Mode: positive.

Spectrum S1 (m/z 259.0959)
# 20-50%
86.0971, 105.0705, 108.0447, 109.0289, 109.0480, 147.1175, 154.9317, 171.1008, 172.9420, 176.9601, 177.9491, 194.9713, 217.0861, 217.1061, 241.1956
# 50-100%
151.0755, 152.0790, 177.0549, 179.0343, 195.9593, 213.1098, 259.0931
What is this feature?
Neutral losses: C2H2O to 217.0861. Small ions: 147.1175 C11H15+, 109.0289 C6H5O2+, 108.0447 C6H6NO+, 105.0705 C8H9+, 86.0971 C5H12N+. Eluted at 12.0 min.

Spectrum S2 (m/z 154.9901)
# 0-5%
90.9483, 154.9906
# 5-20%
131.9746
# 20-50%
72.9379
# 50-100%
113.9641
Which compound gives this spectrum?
Reads as inorganic or metal-containing ion. Eluted at 12.0 min.

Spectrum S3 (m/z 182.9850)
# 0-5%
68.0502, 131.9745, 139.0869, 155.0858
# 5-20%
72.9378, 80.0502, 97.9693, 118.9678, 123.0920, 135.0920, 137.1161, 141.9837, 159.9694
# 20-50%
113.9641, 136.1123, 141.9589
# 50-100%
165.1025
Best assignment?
Unknown. Eluted at 12.0 min.

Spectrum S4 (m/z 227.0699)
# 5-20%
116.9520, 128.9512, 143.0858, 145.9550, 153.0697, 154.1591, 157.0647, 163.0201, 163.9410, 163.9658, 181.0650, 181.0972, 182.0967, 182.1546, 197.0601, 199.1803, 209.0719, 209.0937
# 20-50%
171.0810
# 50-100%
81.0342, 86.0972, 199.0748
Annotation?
Neutral losses: CH2O to 197.0601, CH2O2 to 181.0650, C2H2O3 to 153.0697. Small ions: 143.0858 C11H11+, 86.0972 C5H12N+, 81.0342 C5H5O+. Eluted at 12.0 min.

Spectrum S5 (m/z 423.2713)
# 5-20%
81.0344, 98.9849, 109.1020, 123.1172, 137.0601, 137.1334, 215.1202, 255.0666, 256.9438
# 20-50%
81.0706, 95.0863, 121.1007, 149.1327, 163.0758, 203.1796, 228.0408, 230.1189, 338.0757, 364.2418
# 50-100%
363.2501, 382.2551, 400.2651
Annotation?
Small ions: 149.1327 C11H17+, 137.1334 C10H17+, 123.1172 C9H15+, 109.1020 C8H13+, 95.0863 C7H11+, 81.0706 C6H9+, 81.0344 C5H5O+. Eluted at 12.0 min.

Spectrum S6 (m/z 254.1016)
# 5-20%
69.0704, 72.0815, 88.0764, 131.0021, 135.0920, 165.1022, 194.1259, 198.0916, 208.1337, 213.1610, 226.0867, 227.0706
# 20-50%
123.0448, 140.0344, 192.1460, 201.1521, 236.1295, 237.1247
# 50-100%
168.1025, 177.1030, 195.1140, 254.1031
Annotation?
Ion formula probably C12H16NO5+. Another ion of the same compound would help confirm this. Eluted at 12.0 min.

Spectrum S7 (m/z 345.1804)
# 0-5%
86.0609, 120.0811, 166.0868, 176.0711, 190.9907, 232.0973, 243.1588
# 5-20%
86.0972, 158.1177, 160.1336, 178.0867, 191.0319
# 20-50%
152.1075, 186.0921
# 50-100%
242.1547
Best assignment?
Ion C19H25N2O4+, likely [M+H]+ of C19H24N2O4; structure open. Eluted at 12.0 min.
Annotated peaks: 86.0972: C5H12N+ | 120.0811: C8H10N+ | 152.1075: C9H14NO+ | 158.1177: C8H16NO2+ | 160.1336: C8H18NO2+ | 166.0868: C9H12NO2+ | 178.0867: C10H12NO2+ | 186.0921: C12H12NO+ | 242.1547: C16H20NO+

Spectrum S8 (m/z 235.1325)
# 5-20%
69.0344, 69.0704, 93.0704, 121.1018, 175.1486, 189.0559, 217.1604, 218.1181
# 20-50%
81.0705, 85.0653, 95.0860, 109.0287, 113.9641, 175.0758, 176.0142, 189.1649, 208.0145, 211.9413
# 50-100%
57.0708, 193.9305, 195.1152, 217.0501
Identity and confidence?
Ion formula probably C14H19O3+. This spectrum alone may not be enough to confirm it. Eluted at 12.0 min.

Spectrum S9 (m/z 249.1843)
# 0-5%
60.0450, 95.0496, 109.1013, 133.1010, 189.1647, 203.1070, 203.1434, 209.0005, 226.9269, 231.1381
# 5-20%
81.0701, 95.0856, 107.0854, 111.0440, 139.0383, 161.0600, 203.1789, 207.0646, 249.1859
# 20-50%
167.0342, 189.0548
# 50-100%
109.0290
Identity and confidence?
Ion formula probably C16H25O2+. Eluted at 12.0 min.
Annotated peaks: 81.0701: C6H9+ | 95.0496: C6H7O+ | 95.0856: C7H11+ | 107.0854: C8H11+ | 109.0290: C6H5O2+ | 111.0440: C6H7O2+ | 133.1010: C10H13+ | 249.1859: precursor

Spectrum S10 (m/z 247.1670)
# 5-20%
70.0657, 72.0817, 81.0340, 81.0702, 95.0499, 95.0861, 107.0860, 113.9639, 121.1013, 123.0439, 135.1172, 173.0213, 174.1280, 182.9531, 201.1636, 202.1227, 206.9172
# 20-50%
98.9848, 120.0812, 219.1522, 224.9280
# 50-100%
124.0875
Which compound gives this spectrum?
The ion at 124.0875 would be the monomer if this is a proton-bound dimer. Neutral losses: CH2O2 to 201.1636. Small ions: 174.1280 C12H16N+, 135.1172 C10H15+, 124.0875 C6H10N3+, 121.1013 C9H13+, 107.0860 C8H11+, 95.0861 C7H11+, 95.0499 C6H7O+, 81.0702 C6H9+, 81.0340 C5H5O+, 70.0657 C4H8N+. Eluted at 12.0 min.

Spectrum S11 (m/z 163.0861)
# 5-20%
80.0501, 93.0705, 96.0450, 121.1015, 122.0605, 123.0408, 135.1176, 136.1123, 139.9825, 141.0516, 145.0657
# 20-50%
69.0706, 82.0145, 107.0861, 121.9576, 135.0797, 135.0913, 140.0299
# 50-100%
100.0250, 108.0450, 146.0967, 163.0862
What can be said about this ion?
Ion formula probably C9H11N2O+. This spectrum alone may not be enough to confirm it. Eluted at 12.0 min.

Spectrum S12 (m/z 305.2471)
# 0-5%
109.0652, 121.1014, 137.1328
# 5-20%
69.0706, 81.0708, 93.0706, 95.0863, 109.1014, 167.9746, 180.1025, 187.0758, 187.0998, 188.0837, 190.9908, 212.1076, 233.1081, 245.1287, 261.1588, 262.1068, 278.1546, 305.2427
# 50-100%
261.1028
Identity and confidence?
Ion C20H33O2+, likely [M+H]+ of C20H32O2; structure open. Some main peaks are unassigned, so the spectrum may be mixed. Eluted at 12.0 min.

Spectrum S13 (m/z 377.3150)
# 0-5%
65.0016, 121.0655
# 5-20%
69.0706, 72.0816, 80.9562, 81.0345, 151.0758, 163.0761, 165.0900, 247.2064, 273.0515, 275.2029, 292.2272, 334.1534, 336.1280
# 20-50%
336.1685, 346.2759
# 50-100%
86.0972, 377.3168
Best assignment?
Small ions: 86.0972 C5H12N+, 72.0816 C4H10N+, 69.0706 C5H9+. Eluted at 12.0 min.

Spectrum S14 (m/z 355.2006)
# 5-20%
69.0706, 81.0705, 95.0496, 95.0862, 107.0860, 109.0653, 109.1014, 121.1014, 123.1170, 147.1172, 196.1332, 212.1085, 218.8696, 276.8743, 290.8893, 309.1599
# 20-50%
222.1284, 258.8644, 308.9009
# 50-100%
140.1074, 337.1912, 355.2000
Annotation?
Neutral losses: H2O to 337.1912. Small ions: 147.1172 C11H15+, 140.1074 C8H14NO+, 123.1170 C9H15+, 121.1014 C9H13+, 109.1014 C8H13+, 109.0653 C7H9O+, 107.0860 C8H11+, 95.0862 C7H11+, 95.0496 C6H7O+, 81.0705 C6H9+, 69.0706 C5H9+. Eluted at 12.0 min.

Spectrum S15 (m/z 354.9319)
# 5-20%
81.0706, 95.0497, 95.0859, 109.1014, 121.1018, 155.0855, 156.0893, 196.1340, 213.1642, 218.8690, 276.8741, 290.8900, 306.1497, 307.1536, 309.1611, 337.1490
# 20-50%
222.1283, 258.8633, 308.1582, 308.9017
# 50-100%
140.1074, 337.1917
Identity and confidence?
Small ions: 140.1074 C8H14NO+, 121.1018 C9H13+, 109.1014 C8H13+, 95.0859 C7H11+, 95.0497 C6H7O+, 81.0706 C6H9+. Eluted at 12.0 min.

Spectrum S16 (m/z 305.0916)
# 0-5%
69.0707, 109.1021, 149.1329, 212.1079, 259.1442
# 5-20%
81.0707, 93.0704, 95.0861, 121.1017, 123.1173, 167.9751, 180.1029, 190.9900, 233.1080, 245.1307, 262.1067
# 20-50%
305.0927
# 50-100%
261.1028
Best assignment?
Ranked ion formulas (unconfirmed): C18H13N2O3+ (56% of fragment height). Neutral losses: CO2 to 261.1028. Small ions: 123.1173 C9H15+, 121.1017 C9H13+, 95.0861 C7H11+, 93.0704 C7H9+, 81.0707 C6H9+. Eluted at 12.0 min.

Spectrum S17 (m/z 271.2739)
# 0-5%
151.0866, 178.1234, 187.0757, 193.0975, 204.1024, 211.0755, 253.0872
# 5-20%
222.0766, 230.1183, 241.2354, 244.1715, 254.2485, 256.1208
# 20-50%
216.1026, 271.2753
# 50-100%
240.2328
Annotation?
Ion C16H35N2O+, likely [M+H]+ of C16H34N2O; structure open. Eluted at 12.0 min.
Annotated peaks: 240.2328: C15H30NO+ (CH5N lost) | 254.2485: C16H32NO+ (NH3 lost) | 271.2753: precursor

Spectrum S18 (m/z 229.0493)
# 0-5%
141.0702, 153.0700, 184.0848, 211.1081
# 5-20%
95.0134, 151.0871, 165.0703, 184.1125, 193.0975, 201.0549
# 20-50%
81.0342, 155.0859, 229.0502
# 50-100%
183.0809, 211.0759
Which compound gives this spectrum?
Neutral losses: CO to 201.0549. Small ions: 95.0134 C5H3O2+, 81.0342 C5H5O+. Eluted at 12.0 min.

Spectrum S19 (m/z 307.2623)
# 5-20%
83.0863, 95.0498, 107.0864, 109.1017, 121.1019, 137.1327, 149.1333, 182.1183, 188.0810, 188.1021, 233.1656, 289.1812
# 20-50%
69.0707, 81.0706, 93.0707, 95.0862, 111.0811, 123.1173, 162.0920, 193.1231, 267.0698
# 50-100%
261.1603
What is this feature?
Ion C20H35O2+, likely [M+H]+ of C20H34O2; structure open. Eluted at 12.0 min.
Annotated peaks: 69.0707: C5H9+ | 81.0706: C6H9+ | 83.0863: C6H11+ | 93.0707: C7H9+ | 95.0498: C6H7O+ | 95.0862: C7H11+ | 107.0864: C8H11+ | 109.1017: C8H13+ | 111.0811: C7H11O+ | 121.1019: C9H13+ | 123.1173: C9H15+ | 137.1327: C10H17+ | 149.1333: C11H17+ | 193.1231: C12H17O2+

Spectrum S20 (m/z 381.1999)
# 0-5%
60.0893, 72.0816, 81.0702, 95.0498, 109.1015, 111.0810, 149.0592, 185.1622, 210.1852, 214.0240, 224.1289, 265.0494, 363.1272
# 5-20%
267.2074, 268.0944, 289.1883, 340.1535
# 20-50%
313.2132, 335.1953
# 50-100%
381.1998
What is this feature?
Ion C17H30N2NaO6+, likely [M+Na]+ of C17H30N2O6; structure open. Another ion of the same compound would help confirm this. Eluted at 12.0 min.
Annotated peaks: 72.0816: C4H10N+ | 81.0702: C6H9+ | 95.0498: C6H7O+ | 109.1015: C8H13+ | 111.0810: C7H11O+ | 210.1852: C13H24NO+ | 224.1289: C12H18NO3+ | 267.2074: C15H27N2O2+ | 313.2132: C16H29N2O4+ (CHNaO2 lost) | 335.1953: C16H28N2NaO4+ (CH2O2 lost) | 381.1998: precursor

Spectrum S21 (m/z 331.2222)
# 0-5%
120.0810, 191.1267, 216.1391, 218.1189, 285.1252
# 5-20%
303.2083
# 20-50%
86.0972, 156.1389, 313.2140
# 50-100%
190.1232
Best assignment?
Ranked ion formulas (unconfirmed): C16H31N2O5+ (51% of fragment height). The first would be C16H30N2O5 as [M+H]+. Under C16H31N2O5+: peaks explained: 313.2140 C16H29N2O4+, 216.1391 C14H18NO+, 156.1389 C9H18NO+, 86.0972 C5H12N+. Neutral losses: H2O to 313.2140. Eluted at 12.0 min.

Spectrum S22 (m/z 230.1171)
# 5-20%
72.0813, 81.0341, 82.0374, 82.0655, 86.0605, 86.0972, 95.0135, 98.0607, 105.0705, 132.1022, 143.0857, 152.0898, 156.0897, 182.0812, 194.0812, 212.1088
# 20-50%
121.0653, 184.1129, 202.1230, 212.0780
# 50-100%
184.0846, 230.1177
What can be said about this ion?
Ion C14H16NO2+, likely [M+H]+ of C14H15NO2; structure open. Eluted at 12.0 min.
Annotated peaks: 72.0813: C4H10N+ | 81.0341: C5H5O+ | 82.0655: C5H8N+ | 86.0605: C4H8NO+ | 95.0135: C5H3O2+ | 98.0607: C5H8NO+ | 105.0705: C8H9+ | 121.0653: C8H9O+ | 143.0857: C11H11+ (C3H5NO2 lost) | 184.1129: C13H14N+ (CH2O2 lost) | 202.1230: C13H16NO+ (CO lost) | 212.1088: C14H14NO+ (H2O lost) | 230.1177: precursor

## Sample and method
Source given for the study: cereal vinegar sediment (food)
MS platform: Q Exactive HF-X
Study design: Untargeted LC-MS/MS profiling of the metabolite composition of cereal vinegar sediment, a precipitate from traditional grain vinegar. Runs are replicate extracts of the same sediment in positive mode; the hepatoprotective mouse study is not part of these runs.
Extract: 80% methanol
Material: cereal vinegar sediment
Method: positive mode, HSS T3, Q Exactive HF-X
Study: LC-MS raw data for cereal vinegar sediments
Tags: cereal vinegar sediment, LC-MS
